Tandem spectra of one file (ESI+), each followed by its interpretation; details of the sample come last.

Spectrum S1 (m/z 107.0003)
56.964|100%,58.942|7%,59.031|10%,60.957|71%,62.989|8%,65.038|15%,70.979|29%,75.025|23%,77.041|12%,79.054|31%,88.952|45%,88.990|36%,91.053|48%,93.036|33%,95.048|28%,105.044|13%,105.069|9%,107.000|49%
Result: Losses from the precursor: H2O to 88.990, 2 H2O to 70.979. Elutes at 0.7 min.

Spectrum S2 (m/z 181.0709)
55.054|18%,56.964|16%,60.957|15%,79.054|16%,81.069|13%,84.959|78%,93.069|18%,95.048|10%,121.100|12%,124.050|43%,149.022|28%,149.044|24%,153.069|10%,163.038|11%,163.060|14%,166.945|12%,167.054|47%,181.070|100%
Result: Ion C7H9N4O2+, likely [M+H]+ of C7H8N4O2; structure open. Elutes at 0.7 min.

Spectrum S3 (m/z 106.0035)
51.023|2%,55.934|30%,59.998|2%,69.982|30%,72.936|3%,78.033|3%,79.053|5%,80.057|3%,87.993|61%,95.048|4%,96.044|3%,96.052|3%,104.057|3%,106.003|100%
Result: Losses from the precursor: H2O to 87.993, 2 H2O to 69.982. Elutes at 0.8 min.

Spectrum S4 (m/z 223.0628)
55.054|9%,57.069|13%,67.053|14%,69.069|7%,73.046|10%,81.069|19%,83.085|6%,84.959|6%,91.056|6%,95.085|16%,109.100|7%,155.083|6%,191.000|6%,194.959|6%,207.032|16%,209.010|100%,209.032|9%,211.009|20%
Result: Low-mass fragments fit 95.085 C7H11+, 81.069 C6H9+, 67.053 C5H7+. Elutes at 0.8 min.

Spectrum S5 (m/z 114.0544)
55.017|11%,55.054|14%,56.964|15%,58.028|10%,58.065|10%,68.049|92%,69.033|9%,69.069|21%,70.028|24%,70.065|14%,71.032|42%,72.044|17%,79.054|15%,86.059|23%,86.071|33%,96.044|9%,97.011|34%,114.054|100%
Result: Ion C5H8NO2+, likely [M+H]+ of C5H7NO2; structure open. Elutes at 0.7 min.

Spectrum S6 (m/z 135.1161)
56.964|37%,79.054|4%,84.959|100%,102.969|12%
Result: Ion formula probably C10H15+. Another ion of the same compound would help confirm this. Some main peaks are unassigned, so the spectrum may be mixed. Elutes at 0.7 min.

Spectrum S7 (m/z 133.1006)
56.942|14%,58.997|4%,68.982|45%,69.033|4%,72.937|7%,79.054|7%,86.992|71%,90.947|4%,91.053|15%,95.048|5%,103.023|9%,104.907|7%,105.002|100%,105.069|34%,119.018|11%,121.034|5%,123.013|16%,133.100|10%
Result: The ion is C10H13+. A better scan would help confirm this. Some main peaks are unassigned, so the spectrum may be mixed. Elutes at 0.8 min.

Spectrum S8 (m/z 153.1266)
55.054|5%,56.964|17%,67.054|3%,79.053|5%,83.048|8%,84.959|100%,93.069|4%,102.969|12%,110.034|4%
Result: Ion C10H17O+, likely [M+H]+ of C10H16O; structure open. Some main peaks are unassigned, so the spectrum may be mixed. Elutes at 0.7 min.

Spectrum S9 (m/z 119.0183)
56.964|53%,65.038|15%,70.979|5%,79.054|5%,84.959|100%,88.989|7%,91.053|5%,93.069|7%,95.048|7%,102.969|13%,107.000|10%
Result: Unassigned. Elutes at 0.8 min.

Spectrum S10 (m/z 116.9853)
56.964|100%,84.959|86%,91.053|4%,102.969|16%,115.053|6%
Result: Reads as inorganic or metal-containing ion. Elutes at 0.7 min.

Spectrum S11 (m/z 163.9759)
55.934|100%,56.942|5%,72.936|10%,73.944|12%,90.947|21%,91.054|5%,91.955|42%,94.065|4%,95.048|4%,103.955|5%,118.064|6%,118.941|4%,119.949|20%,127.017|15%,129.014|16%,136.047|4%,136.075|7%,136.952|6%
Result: Reads as iron adduct ion (FeC3H8O4+). Elutes at 0.8 min.

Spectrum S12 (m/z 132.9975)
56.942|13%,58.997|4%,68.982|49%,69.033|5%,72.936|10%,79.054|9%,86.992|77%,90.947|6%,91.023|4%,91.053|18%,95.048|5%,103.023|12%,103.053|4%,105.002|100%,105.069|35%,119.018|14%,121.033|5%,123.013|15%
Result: Reads as magnesium adduct ion (MgC2H5O5+). Elutes at 0.8 min.

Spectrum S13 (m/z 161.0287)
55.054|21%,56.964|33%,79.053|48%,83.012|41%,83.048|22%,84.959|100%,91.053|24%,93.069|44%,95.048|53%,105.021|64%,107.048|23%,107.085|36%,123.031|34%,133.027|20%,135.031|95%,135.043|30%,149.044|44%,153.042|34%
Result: Unknown. Elutes at 0.8 min.

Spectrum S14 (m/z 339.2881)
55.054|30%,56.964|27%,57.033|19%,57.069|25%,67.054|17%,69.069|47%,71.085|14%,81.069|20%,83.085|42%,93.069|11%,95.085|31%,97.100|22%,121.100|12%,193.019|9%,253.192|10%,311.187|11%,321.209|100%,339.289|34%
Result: The ion is C21H39O3+. Likely class: Glycerolipids. Elutes at 0.7 min.

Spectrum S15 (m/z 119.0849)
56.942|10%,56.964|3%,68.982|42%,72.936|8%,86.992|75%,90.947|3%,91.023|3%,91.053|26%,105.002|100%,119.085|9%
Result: Ion formula probably C9H11+. Another ion of the same compound would help confirm this. Some main peaks are unassigned, so the spectrum may be mixed. Elutes at 0.8 min.

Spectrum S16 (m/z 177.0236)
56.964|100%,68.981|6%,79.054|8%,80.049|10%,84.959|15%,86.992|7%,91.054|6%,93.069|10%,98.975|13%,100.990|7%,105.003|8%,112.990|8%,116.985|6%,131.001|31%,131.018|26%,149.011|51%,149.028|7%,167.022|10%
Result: Losses from the precursor: CH2O2 to 131.018. Elutes at 0.8 min.

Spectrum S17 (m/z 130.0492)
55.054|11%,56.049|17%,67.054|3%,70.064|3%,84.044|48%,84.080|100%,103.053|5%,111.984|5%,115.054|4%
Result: Ion C5H8NO3+, likely [M+H]+ of C5H7NO3; structure open. Elutes at 0.8 min.

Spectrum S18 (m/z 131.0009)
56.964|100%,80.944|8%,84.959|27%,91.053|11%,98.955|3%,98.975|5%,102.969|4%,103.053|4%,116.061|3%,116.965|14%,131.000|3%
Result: Reads as calcium adduct ion (CaC3H7O3+). Elutes at 0.7 min.

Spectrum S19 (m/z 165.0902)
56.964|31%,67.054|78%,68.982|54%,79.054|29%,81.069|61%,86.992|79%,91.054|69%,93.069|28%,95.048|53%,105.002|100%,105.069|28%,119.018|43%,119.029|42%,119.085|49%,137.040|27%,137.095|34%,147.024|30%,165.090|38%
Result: The ion is C10H13O2+. Elutes at 0.8 min.

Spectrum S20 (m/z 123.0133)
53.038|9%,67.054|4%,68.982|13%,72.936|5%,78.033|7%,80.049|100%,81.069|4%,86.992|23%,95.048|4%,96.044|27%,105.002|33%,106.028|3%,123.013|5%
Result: Losses from the precursor: H2O to 105.002, 2 H2O to 86.992, 3 H2O to 68.982. Low-mass fragments fit 78.033 C5H4N+. Elutes at 0.8 min.

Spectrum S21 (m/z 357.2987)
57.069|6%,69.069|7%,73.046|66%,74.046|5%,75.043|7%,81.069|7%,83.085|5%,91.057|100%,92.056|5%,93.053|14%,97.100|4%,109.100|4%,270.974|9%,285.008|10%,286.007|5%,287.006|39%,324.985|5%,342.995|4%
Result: Ion formula probably C21H41O4+. Some main peaks are unassigned, so the spectrum may be mixed. Elutes at 0.8 min.

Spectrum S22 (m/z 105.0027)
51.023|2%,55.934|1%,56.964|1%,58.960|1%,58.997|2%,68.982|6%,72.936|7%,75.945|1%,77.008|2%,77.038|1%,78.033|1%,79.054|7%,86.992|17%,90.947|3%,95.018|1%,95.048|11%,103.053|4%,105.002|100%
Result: Losses from the precursor: H2O to 86.992, CO to 77.008, 2 H2O to 68.982. Elutes at 0.8 min.

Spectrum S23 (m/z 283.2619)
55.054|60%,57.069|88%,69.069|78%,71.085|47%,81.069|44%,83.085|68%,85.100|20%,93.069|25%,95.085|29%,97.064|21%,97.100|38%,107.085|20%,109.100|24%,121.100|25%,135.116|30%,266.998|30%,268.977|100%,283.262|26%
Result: The ion is C18H35O2+. Likely class: Fatty Acyls. Elutes at 0.7 min.

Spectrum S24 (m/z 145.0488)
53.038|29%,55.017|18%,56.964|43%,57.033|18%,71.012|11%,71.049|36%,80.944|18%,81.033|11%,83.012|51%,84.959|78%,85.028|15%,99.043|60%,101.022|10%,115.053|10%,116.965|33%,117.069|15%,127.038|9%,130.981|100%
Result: The ion is C6H9O4+. Some main peaks are unassigned, so the spectrum may be mixed. Elutes at 0.7 min.

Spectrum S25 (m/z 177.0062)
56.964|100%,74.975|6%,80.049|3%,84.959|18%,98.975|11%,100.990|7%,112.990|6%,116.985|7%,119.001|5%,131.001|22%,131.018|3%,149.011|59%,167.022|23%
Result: Reads as calcium adduct ion (CaC4H9O5+). Elutes at 0.7 min.

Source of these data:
Organism: Homo sapiens
Instrument: Orbitrap Fusion Lumos
Material: plasma (NIST RM 8231 suite)
Group: suite 1 material B
Method: C18 HSS T3, positive mode
Extract: cold ethanol protein precipitation
Data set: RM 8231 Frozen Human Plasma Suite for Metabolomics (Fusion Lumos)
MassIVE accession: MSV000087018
